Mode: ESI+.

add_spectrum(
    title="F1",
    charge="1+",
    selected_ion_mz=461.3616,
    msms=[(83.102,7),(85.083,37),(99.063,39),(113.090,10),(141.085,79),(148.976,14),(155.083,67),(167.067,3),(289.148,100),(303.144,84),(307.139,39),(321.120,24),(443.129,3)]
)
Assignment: Ion formula C29H49O4+; adduct and structure open. This scan alone may not settle the call. Much of the strong signal is not assigned to this ion. Observed at 1030 s.

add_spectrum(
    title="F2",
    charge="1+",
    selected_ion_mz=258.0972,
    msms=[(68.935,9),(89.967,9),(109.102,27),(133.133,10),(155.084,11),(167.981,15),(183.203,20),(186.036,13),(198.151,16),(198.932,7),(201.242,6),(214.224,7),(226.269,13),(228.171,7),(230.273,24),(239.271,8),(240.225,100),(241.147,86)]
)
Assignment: Formula: undetermined. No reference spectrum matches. Observed at 1041 s.

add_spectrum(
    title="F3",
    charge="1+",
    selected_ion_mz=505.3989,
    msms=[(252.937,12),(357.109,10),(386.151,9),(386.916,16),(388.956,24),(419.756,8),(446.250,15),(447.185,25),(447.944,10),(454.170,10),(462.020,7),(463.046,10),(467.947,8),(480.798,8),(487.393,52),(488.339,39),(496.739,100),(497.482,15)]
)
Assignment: Tentative composition C30H53N2O4+. This scan alone may not settle the call. Much of the strong signal is not assigned to this ion. Observed at 1056 s.

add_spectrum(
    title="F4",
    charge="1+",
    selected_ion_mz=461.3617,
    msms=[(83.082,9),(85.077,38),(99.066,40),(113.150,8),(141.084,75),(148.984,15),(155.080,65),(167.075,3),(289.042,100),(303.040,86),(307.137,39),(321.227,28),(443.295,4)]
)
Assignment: Tentative composition C29H49O4+. This scan alone may not settle the call. Much of the strong signal is not assigned to this ion. Observed at 1073 s.

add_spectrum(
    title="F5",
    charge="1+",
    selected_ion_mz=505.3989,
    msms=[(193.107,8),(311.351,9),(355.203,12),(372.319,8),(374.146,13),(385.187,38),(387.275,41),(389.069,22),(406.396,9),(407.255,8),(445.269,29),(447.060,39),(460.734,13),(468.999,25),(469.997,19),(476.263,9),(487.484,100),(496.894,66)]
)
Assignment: Tentative composition C30H53N2O4+. This scan alone may not settle the call. Much of the strong signal is not assigned to this ion. Observed at 1088 s.

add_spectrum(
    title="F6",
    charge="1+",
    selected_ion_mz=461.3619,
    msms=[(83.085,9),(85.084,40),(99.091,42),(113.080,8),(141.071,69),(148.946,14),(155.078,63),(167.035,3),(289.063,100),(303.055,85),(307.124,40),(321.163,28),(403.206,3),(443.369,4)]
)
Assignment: Ion formula C29H49O4+; adduct and structure open. This scan alone may not settle the call. Much of the strong signal is not assigned to this ion. Observed at 1116 s.

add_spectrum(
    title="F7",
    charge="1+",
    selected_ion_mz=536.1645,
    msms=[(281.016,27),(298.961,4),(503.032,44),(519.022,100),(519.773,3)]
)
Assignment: Likely siloxane background ion. This scan alone may not settle the call. Estimated probability 0.93. Observed at 1121 s.

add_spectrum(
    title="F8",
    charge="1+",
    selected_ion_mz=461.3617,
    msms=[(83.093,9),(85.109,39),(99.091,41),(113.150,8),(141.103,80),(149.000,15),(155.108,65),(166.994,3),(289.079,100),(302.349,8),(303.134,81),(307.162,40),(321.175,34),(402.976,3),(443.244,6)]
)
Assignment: Tentative composition C29H49O4+. This scan alone may not settle the call. Much of the strong signal is not assigned to this ion. Observed at 1169 s.

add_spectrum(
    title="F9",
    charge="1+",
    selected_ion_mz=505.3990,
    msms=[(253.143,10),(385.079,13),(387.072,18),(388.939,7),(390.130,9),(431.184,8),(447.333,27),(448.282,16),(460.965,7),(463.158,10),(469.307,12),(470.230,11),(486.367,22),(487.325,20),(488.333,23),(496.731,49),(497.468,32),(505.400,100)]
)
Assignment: Tentative composition C30H53N2O4+. This scan alone may not settle the call. Much of the strong signal is not assigned to this ion. Observed at 1172 s.

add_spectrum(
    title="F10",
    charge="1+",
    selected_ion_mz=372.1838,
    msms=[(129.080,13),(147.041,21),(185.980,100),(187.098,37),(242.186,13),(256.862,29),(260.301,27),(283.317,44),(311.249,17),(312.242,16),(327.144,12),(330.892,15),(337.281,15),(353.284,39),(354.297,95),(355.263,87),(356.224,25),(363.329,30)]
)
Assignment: Formula: undetermined. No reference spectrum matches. Observed at 1173 s.

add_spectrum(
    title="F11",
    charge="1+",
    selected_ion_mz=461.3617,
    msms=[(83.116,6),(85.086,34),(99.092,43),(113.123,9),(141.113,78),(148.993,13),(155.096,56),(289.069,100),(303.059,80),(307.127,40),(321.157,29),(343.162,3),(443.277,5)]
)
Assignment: Ion formula C29H49O4+; adduct and structure open. This scan alone may not settle the call. Much of the strong signal is not assigned to this ion. Observed at 1200 s.

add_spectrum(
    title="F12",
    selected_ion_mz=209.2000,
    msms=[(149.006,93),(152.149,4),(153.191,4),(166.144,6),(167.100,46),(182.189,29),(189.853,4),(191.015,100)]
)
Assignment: Ion formula C13H25N2+; adduct and structure open. This scan alone may not settle the call. Much of the strong signal is not assigned to this ion. Observed at 1216 s.

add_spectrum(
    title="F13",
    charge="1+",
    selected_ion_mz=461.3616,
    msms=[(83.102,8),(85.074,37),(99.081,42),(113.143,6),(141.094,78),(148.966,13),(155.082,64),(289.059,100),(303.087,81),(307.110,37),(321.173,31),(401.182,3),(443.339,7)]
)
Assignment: Ion formula C29H49O4+; adduct and structure open. This scan alone may not settle the call. Much of the strong signal is not assigned to this ion. Observed at 1221 s.

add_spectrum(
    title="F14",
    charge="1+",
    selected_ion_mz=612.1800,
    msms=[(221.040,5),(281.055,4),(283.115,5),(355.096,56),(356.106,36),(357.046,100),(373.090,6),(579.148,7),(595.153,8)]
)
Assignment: Likely siloxane background ion. This scan alone may not settle the call. Estimated probability 0.93. Observed at 1231 s.

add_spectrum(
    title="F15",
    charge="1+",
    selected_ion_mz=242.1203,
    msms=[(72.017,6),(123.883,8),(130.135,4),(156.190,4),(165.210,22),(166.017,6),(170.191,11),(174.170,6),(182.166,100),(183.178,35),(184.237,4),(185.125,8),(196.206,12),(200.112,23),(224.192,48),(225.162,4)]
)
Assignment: Formula: undetermined. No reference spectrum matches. Observed at 1236 s.

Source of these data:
Instrument: LTQ Velos ETD
Run type: blank
Method: lipidomics LC-MS/MS positive mode
Dataset: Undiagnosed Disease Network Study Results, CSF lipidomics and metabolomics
